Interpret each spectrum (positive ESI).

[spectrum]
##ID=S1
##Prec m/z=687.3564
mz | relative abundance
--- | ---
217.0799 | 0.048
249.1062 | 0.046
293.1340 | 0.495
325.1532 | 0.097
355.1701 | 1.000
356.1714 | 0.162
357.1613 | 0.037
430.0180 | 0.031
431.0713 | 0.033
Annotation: Tentatively COCN(COC)c1nc(NCO)nc(N(COC)COC)n1 or a related isomer (C12H24N6O5, [2M+Na]+). Another ion of the same compound would help confirm this. Confidence 0.51. Retention 180 s.

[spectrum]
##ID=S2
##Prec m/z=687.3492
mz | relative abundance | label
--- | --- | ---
135.0525 | 0.156 | C5H8N2NaO+
217.0816 | 0.152 | 
249.1025 | 0.210 | 
293.1288 | 0.374 | 
294.1324 | 0.259 | 
325.1564 | 0.496 | 
355.1673 | 1.000 | 
371.1170 | 0.171 | 
372.1341 | 0.142 | 
386.1436 | 0.169 | C13H20N7O7+
397.2365 | 0.171 | 
402.8045 | 0.135 | 
448.0135 | 0.193 | 
449.0435 | 0.132 | 
492.1275 | 0.181 | 
505.0412 | 0.156 | 
522.1259 | 0.161 | 
523.3152 | 0.166 | 
544.9590 | 0.142 | 
574.4825 | 0.188 | 
594.7176 | 0.139 | 
679.8633 | 0.176 | 
Annotation: Likely formula C12H24N6O5 ([2M+Na]+, ion C24H48N12NaO10+). Another ion of the same compound would help confirm this. Confidence 0.87. Retention 182 s.

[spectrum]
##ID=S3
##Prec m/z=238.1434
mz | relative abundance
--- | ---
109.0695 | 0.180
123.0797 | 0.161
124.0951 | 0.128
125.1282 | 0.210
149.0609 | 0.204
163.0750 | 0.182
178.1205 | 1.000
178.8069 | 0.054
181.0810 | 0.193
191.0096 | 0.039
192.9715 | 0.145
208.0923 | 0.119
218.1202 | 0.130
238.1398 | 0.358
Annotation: Ion formula probably C13H20NO3+. A better scan would help confirm this. Some main peaks are unassigned, so the spectrum may be mixed. Retention 266 s.

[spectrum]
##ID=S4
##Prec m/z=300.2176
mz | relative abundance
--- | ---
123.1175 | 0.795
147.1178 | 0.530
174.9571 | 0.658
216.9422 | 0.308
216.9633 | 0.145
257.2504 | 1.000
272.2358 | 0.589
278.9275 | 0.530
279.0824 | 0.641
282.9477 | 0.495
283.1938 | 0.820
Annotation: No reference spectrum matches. Formula: undetermined. Small ions: 123.1175 C9H15+. Retention 267 s.

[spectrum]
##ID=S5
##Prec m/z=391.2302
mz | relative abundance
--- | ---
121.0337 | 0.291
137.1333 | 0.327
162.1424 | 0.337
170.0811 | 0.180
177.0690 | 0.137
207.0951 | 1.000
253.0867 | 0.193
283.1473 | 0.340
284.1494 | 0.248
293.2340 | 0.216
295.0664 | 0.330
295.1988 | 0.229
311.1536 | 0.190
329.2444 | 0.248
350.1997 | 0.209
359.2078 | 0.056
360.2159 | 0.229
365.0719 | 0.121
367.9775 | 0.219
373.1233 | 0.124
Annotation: Tentatively Hexa(methoxymethyl)melamine, COCN(COC)c1nc(N(COC)COC)nc(N(COC)COC)n1 (C15H30N6O6, [M+H]+). Retention 275 s.

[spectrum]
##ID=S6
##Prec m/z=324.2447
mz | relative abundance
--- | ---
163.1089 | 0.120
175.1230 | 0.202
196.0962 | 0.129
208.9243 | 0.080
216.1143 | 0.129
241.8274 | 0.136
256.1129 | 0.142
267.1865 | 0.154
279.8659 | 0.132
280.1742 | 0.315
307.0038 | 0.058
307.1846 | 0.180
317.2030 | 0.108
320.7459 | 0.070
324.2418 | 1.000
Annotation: Ion formula probably C21H30N3+. Retention 289 s.

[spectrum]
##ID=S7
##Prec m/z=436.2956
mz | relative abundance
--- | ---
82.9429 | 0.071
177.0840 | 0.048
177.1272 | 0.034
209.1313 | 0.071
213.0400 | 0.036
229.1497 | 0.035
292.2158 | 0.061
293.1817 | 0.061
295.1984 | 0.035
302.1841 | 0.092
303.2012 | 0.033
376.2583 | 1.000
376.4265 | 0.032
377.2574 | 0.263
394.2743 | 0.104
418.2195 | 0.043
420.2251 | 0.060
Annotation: Ion formula probably C27H38N3O2+. Some main peaks are unassigned, so the spectrum may be mixed. Retention 296 s.

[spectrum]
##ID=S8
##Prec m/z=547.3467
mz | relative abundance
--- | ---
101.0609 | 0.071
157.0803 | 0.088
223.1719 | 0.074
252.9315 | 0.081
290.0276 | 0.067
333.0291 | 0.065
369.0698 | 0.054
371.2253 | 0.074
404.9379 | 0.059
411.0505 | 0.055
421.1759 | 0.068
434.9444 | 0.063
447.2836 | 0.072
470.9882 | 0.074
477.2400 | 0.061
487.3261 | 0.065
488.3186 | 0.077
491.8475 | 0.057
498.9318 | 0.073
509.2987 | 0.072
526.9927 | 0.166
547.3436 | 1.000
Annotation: Ion formula probably C26H52NaO10+. Another ion of the same compound would help confirm this. Retention 306 s.

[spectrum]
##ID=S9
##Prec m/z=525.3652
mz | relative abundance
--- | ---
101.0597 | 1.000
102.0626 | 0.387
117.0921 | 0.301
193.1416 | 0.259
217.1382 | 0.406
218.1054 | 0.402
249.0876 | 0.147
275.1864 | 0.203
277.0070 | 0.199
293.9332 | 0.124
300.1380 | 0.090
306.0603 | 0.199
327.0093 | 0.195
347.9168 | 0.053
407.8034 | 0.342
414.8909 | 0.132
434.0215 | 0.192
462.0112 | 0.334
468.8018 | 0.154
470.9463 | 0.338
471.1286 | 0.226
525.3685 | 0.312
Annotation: Ion formula probably C26H53O10+. A better scan would help confirm this. Some main peaks are unassigned, so the spectrum may be mixed. Retention 306 s.

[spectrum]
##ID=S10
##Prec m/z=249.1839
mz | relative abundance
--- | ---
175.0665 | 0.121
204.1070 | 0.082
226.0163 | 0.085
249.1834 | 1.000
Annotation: Ion formula probably C16H25O2+. A better scan would help confirm this. Retention 307 s.

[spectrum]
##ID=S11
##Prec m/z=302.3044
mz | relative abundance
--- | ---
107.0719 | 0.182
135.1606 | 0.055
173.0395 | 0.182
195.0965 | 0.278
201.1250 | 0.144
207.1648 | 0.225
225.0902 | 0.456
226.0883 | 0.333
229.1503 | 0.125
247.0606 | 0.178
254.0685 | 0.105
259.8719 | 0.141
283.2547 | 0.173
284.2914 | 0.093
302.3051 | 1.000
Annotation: Ion formula probably C18H40NO2+. A better scan would help confirm this. Some main peaks are unassigned, so the spectrum may be mixed. Retention 310 s.

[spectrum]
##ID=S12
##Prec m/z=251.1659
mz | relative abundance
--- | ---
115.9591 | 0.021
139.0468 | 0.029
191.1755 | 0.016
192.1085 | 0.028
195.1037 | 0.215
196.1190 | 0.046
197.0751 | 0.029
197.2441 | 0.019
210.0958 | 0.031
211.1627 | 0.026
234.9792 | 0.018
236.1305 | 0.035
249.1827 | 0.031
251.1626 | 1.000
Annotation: Ion formula probably C15H23O3+. A better scan would help confirm this. Retention 314 s.

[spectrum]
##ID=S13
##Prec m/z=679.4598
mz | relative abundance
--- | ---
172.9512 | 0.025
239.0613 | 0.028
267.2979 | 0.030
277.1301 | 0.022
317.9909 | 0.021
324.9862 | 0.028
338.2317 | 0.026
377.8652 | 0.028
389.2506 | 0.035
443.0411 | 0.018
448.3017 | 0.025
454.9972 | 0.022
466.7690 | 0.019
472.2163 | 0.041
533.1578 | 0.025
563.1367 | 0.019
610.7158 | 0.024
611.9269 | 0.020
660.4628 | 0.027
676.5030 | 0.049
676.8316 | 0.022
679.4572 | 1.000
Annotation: Ion formula probably C33H68NaO12+. Another ion of the same compound would help confirm this. Retention 316 s.

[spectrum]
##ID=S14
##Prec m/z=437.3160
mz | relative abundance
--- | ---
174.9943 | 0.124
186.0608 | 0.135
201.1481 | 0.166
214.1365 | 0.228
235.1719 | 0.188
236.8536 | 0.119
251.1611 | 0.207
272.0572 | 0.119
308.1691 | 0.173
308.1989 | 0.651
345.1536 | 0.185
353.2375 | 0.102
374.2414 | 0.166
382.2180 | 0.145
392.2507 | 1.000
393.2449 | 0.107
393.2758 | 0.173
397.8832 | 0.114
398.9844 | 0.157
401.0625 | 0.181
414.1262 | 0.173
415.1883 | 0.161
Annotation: Ion formula probably C28H41N2O2+. Some main peaks are unassigned, so the spectrum may be mixed. Retention 327 s.

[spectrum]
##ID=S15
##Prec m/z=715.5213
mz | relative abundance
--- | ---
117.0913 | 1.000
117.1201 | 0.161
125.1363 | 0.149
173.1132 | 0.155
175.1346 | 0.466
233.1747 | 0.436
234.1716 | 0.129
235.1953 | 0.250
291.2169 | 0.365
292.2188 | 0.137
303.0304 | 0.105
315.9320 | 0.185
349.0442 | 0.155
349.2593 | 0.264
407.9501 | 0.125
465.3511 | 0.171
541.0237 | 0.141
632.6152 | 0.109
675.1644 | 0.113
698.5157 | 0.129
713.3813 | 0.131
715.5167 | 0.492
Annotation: [M+H]+ of C36H74O13, probably PPG (12), CC(O)COC(C)COC(C)COC(C)COC(C)COC(C)COC(C)COC(C)COC(C)COC(C)COC(C)COC(C)CO. Retention 331 s.

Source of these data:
Organism: Homo sapiens
Instrument: maXis
Sample metadata: material: saliva; method: C18 reverse phase, ESI positive, maXis; clinical group: healthy, caries free; extract: methanol-water (4:1); dentition stage: Mixed
Study: Children Saliva
Tags: Saliva Childhood Caries Health
